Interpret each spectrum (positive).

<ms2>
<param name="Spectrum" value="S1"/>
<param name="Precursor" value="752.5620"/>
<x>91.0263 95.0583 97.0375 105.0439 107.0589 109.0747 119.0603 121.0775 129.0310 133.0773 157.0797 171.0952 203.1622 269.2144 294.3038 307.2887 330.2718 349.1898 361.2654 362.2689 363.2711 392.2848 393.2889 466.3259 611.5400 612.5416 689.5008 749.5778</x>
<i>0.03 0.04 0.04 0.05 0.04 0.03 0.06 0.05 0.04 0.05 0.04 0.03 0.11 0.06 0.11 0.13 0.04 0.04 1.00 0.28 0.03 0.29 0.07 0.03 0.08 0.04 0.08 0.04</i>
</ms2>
Best ion formula, uncertain: C43H79NO7P+. This scan alone may not settle the call. It comes off at 730 s.
Annotated peaks: 611.5400 C41H71O3+ loss of C2H8NO4P; 129.0310 C2H10O4P+

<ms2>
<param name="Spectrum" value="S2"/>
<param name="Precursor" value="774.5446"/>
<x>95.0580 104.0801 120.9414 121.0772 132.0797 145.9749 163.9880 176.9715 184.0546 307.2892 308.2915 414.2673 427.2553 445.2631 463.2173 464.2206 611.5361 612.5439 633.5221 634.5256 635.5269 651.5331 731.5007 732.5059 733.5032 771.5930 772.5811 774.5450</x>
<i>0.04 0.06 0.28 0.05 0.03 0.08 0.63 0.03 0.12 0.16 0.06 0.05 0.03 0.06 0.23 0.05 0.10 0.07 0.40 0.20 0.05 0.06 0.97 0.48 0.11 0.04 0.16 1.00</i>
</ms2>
Tentatively the lipid PE O-38:5 (C43H78NO7P, [M+Na]+). Another ion of the same compound would help confirm this. It comes off at 729 s.
Annotated peaks: 774.5450 precursor; 731.5007 C41H73NaO7P+ loss of C2H5N; 611.5361 C39H72NaO3+ loss of C4H6NO4P

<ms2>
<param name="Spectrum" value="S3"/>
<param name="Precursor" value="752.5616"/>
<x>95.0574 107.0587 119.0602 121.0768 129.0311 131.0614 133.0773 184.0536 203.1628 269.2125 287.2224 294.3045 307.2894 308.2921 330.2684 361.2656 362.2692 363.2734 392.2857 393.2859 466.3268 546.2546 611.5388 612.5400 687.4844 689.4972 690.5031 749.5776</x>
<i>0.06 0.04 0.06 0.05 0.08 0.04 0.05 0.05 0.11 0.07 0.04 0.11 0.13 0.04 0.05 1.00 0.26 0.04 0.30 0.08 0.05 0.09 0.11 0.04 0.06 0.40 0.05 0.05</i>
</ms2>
Best ion formula, uncertain: C43H79NO7P+. This scan alone may not settle the call. It comes off at 732 s.

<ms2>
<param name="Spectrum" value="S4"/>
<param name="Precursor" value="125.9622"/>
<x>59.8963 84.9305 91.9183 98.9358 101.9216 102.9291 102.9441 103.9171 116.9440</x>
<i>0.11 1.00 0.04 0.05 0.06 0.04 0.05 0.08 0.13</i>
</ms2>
Likely inorganic or metal-containing ion. It comes off at 740 s.

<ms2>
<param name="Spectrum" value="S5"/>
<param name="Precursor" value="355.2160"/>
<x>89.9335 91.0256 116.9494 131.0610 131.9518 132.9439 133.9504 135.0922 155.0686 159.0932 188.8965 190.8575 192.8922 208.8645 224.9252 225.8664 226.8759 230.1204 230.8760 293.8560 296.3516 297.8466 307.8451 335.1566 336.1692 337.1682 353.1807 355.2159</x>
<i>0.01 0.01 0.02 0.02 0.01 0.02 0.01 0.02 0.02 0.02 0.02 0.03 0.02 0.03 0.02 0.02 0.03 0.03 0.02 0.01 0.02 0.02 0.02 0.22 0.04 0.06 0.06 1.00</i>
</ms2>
Small ions: 135.0922 C8H11N2+. Formula: undetermined. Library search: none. It comes off at 750 s.

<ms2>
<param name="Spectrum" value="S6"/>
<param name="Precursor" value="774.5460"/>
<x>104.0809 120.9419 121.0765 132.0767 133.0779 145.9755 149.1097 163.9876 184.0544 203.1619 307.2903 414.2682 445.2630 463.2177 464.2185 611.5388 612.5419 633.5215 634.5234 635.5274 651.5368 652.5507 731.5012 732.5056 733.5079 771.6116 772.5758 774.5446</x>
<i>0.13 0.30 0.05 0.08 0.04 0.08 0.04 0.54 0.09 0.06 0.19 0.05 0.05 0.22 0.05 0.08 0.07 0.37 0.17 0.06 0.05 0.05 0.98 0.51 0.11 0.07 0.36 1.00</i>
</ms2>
Tentatively the lipid PE O-38:5 (C43H78NO7P, [M+Na]+). Another ion of the same compound would help confirm this. It comes off at 726 s.
Annotated peaks: 774.5446 precursor; 732.5056 C41H74NaO7P+•; 731.5012 C41H73NaO7P+ loss of C2H5N; 633.5215 C41H70NaO3+ loss of C2H8NO4P

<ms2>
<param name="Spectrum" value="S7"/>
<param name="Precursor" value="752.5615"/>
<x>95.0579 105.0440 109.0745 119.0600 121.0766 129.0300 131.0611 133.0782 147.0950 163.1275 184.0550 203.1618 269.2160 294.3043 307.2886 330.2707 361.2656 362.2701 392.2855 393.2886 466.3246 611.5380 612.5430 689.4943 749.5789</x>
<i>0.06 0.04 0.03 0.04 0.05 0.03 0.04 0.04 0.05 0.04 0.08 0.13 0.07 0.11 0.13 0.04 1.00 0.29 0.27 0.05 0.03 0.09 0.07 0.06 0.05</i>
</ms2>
Best ion formula, uncertain: C43H79NO7P+. Likely class: Glycerophospholipids. This scan alone may not settle the call. It comes off at 734 s.
Annotated peaks: 611.5380 C41H71O3+ loss of C2H8NO4P

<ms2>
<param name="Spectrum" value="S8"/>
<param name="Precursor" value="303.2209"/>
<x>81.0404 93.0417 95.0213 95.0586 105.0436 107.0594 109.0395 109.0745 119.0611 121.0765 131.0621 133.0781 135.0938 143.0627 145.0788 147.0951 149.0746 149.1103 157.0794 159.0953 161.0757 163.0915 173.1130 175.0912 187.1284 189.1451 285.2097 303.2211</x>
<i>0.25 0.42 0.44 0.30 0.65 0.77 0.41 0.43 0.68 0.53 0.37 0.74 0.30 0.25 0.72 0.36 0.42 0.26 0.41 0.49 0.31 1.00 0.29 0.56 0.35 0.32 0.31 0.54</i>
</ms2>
Mass differences fit H2O to 285.2097. Formula: undetermined. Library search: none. It comes off at 745 s.

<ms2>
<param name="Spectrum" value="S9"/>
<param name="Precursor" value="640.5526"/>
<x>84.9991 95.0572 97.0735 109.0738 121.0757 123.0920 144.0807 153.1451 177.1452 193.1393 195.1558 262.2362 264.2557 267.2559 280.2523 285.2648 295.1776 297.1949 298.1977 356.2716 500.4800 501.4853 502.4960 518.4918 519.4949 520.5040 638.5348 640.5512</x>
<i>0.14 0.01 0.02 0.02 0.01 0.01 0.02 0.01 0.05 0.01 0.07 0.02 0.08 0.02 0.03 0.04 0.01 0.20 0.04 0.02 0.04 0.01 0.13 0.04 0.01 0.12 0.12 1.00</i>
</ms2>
Small ions: 144.0807 C10H10N+, 123.0920 C7H11N2+. Formula: undetermined. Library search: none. It comes off at 729 s.

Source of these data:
Species: Sarcophyton glaucum
MS platform: maXis
Material: soft coral tissue, dried
Latitude and longitude as deposited: 7.21 N, 134.38 E
Method: C18 reverse phase, ESI positive, maXis
Extract: dichloromethane-methanol (1:1)
Genotype: clade D
Dataset: Sarcophyton coral samples from Palau
Keywords: coral
